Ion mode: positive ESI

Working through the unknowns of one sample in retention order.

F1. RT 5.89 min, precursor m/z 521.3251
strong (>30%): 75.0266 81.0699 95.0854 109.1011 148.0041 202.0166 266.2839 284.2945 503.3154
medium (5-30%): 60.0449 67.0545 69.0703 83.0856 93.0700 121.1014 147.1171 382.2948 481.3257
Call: Mass differences fit H2O to 503.3154. Low-mass fragments fit 147.1171 C11H15+, 121.1014 C9H13+, 109.1011 C8H13+, 95.0854 C7H11+, 81.0699 C6H9+, 69.0703 C5H9+, 67.0545 C5H7+, 60.0449 C2H6NO+. No confident formula. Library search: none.

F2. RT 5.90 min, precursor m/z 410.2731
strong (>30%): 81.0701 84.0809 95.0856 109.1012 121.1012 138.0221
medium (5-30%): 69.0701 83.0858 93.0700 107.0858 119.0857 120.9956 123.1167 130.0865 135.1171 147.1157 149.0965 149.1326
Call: Fragments: 138.0221 C3H8NO3S+, 121.1012 C9H13+, 109.1012 C8H13+, 95.0856 C7H11+, 84.0809 C5H10N+, 81.0701 C6H9+. Ion formula probably C23H40NO3S+.
Structure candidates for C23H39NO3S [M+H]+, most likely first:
CC(C)=CCCC(C)=CCCC(C)=CCCC(C)=CCNC(=O)CS(C)(=O)=O (in silico): 13%
other: 87%

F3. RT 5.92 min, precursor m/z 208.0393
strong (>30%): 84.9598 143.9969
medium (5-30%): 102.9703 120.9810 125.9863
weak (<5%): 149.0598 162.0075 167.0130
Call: Likely calcium adduct ion: CaC7H10N3O2+.

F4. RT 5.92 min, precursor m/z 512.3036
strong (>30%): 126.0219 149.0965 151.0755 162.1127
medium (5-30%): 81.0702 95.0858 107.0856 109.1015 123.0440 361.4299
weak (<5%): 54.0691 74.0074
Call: Ion C27H46NO6S+, likely [M+H]+ of C27H45NO6S; structure open. This scan alone may not settle the call.
Structure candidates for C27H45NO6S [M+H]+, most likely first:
Cc1c(O)cc2c(c1C)OC(C)(CCCC(C)CCCC(C)CCC(=O)NCCS(=O)(=O)O)CC2 (in silico): 12%
other: 88%

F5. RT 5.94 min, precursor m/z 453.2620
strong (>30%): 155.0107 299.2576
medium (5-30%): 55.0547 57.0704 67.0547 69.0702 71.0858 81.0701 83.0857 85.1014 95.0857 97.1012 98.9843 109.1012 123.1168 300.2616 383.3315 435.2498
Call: Main product ions: 299.2576 C18H35O3+, 155.0107 C3H8O5P+. Ion formula probably C21H42O8P+.

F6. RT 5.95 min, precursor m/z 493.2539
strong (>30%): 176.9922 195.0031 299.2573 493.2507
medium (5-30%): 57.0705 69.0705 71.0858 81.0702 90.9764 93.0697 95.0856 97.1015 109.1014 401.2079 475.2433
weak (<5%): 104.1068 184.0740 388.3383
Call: Candidate ion formulas, none certain: C21H43NaO9P+ 0.62. The first would be C21H43O9P as [M+Na]+. If C21H43NaO9P+: peaks explained: 299.2573 C18H35O3+, 195.0031 C3H9NaO6P+, 176.9922 C3H7NaO5P+. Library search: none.

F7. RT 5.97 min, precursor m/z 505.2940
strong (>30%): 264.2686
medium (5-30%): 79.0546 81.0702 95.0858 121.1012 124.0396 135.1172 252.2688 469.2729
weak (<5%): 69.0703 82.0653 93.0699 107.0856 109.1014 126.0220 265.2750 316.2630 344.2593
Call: Mass differences fit 2 H2O to 469.2729. Low-mass fragments fit 135.1172 C10H15+, 124.0396 C6H6NO2+, 121.1012 C9H13+, 95.0858 C7H11+, 81.0702 C6H9+, 79.0546 C6H7+. Candidate ion formulas, none certain: C24H45N2O7S+ 0.16. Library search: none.

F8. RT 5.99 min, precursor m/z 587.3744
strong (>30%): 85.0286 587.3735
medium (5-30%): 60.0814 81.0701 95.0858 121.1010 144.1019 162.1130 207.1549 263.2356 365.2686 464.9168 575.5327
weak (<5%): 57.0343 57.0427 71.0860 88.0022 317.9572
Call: Low-mass fragments fit 162.1130 C7H16NO3+, 121.1010 C9H13+, 95.0858 C7H11+, 85.0286 C4H5O2+, 81.0701 C6H9+, 60.0814 C3H10N+. Commonly read as 85.0286 (the acylcarnitine marker), though other structures fit. No confident formula. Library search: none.

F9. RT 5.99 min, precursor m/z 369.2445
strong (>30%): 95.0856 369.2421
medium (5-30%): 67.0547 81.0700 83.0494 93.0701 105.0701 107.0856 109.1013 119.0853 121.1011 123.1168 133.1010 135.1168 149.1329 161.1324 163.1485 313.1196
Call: Low-mass fragments fit 149.1329 C11H17+, 121.1011 C9H13+, 109.1013 C8H13+, 107.0856 C8H11+, 105.0701 C8H9+, 95.0856 C7H11+, 83.0494 C5H7O+, 81.0700 C6H9+. No confident formula. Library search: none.

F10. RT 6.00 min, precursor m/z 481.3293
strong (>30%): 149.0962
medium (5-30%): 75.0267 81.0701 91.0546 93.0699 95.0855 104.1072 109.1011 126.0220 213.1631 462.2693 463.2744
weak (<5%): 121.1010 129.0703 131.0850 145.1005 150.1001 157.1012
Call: Low-mass fragments fit 109.1011 C8H13+, 104.1072 C5H14NO+, 95.0855 C7H11+, 93.0699 C7H9+, 91.0546 C7H7+, 81.0701 C6H9+. No confident formula. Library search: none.

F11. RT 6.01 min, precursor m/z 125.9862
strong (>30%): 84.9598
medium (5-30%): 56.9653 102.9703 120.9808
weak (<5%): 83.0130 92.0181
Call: Likely calcium adduct ion: CaC3H4NO2+.

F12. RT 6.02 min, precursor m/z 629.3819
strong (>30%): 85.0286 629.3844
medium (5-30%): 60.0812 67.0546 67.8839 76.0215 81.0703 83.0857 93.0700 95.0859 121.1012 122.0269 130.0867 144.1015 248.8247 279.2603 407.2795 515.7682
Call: Low-mass fragments fit 130.0867 C6H12NO2+, 121.1012 C9H13+, 95.0859 C7H11+, 93.0700 C7H9+, 85.0286 C4H5O2+, 83.0857 C6H11+, 81.0703 C6H9+, 60.0812 C3H10N+. Commonly read as 85.0286 (the acylcarnitine marker), though other structures fit. Candidate ion formulas, none certain: C32H57N2O8S+ 0.10. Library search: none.

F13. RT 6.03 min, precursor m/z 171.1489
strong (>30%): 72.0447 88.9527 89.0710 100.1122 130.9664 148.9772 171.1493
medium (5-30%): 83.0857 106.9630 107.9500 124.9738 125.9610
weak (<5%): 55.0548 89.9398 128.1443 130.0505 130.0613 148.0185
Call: Assigned ions: 100.1122 C6H14N+, 89.0710 C3H9N2O+, 72.0447 C3H6NO+. Ion C9H19N2O+, likely [M+H]+ of C9H18N2O; structure open.

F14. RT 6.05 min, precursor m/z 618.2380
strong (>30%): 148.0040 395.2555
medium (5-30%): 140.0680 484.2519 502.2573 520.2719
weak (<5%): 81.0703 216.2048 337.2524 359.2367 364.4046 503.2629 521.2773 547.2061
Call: Main product ions: 520.2719 C26H43NNaO6S+, 140.0680 C5H11NNaO2+. Tentatively 3-Sulfocholyltaurine, CC(CCC(=O)NCCS(=O)(=O)O)C1CCC2C3C(O)CC4CC(OS(=O)(=O)O)CCC4(C)C3CC(O)C12C or a related isomer (C26H45NO10S2, [M+Na]+). Likely class: Steroids and steroid derivatives.
Structure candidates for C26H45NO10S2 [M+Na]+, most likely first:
3-Sulfocholyltaurine, CC(CCC(=O)NCCS(=O)(=O)O)C1CCC2C3C(O)CC4CC(OS(=O)(=O)O)CCC4(C)C3CC(O)C12C: 14%
CC(CCC(=O)NCCS(=O)(=O)O)C1CCC2C3C(OS(=O)(=O)O)CC4CC(O)CCC4(C)C3CC(O)C12C: 9%
CC(CCC(=O)NCCS(=O)(=O)O)C1CCC2C3C(OS(=O)(=O)O)C(O)C4CC(O)CCC4(C)C3CCC12C: 7%
other: 70%

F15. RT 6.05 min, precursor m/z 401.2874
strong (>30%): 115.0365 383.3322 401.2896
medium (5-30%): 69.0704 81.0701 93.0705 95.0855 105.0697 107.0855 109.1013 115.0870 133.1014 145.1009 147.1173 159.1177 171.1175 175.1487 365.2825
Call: Low-mass fragments fit 159.1177 C12H15+, 147.1173 C11H15+, 115.0870 C5H11N2O+, 109.1013 C8H13+, 107.0855 C8H11+, 105.0697 C8H9+, 95.0855 C7H11+, 81.0701 C6H9+. No confident formula. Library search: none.

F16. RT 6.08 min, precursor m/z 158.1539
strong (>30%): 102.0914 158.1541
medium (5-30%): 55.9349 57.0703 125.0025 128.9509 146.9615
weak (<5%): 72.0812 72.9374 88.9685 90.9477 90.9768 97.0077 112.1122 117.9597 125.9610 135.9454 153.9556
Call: Mass differences fit C2H6O to 112.1122, C4H8 to 102.0914. Peaks explained: 112.1122 C7H14N+, 102.0914 C5H12NO+, 72.0812 C4H10N+, 57.0703 C4H9+. Ion C9H20NO+, likely [M+H]+ of C9H19NO; structure open.

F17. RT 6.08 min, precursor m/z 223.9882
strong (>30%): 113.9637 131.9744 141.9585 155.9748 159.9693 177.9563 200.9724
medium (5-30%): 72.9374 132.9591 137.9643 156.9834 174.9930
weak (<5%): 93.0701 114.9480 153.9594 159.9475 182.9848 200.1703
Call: Reads as inorganic or metal-containing ion.

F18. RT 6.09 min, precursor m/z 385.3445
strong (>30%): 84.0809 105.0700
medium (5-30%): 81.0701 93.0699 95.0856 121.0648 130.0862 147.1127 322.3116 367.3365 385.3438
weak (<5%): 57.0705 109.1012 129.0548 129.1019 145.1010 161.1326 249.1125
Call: Candidate ion formulas, none certain: C22H45N2O3+ 0.69. The first would be C22H44N2O3 as [M+H]+. If C22H45N2O3+: main product ions: 121.0648 C8H9O+, 105.0700 C8H9+, 84.0809 C5H10N+. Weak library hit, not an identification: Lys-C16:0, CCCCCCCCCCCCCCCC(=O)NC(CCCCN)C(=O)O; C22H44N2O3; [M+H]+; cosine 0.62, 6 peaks. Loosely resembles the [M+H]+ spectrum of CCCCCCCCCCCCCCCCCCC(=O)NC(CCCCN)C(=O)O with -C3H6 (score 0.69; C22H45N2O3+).

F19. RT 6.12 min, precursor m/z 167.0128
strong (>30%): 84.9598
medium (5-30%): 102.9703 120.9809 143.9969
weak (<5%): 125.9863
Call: Reads as inorganic or metal-containing ion.

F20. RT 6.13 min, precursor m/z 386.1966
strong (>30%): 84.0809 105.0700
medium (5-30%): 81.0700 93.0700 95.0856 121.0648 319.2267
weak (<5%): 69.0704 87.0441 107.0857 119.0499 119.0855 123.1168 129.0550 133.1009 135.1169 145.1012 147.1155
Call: Fragments: 121.0648 C8H9O+, 105.0700 C8H9+, 95.0856 C7H11+, 93.0700 C7H9+. Ion formula probably C22H28NO5+.

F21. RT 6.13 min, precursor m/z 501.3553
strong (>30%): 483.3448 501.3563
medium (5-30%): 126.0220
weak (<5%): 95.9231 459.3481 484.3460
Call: Mass differences fit H2O to 483.3448. Ion formula probably C29H50NaO5+. This scan alone may not settle the call.
Structure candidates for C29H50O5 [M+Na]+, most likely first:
CCC(C(C)C)C(O)C(O)C(C)C1CCC2C3CC(=O)C4(O)CC(O)CCC4(C)C3CCC12C: 15%
other: 85%

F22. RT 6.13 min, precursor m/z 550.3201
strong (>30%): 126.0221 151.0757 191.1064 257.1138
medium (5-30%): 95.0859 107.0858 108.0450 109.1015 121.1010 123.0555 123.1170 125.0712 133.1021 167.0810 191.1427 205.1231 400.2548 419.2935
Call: Fragments: 191.1064 C12H15O2+, 151.0757 C9H11O2+, 126.0221 C2H8NO3S+, 95.0859 C7H11+. Ion C30H48NO6S+, likely [M+H]+ of C30H47NO6S; structure open. Likely class: Prenol lipids.

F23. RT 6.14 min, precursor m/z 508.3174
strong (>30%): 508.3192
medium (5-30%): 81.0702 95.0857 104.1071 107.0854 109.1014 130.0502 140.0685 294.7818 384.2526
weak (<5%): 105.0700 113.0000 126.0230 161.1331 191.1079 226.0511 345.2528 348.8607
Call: Low-mass fragments fit 161.1331 C12H17+, 130.0502 C5H8NO3+, 109.1014 C8H13+, 107.0854 C8H11+, 105.0700 C8H9+, 104.1071 C5H14NO+, 95.0857 C7H11+, 81.0702 C6H9+. Commonly read as 104.1071 (choline), though other structures fit. No confident formula. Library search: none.

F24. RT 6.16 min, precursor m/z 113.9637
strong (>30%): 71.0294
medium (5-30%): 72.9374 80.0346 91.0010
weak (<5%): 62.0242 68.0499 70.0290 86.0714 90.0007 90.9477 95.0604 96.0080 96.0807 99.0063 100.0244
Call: Likely iron adduct ion: FeC2H4NO+. This scan alone may not settle the call.

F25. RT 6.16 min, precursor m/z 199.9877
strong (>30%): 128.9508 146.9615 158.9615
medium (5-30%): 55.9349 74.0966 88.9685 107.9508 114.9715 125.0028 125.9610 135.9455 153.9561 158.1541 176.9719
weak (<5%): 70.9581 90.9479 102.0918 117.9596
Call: Reads as inorganic or metal-containing ion.
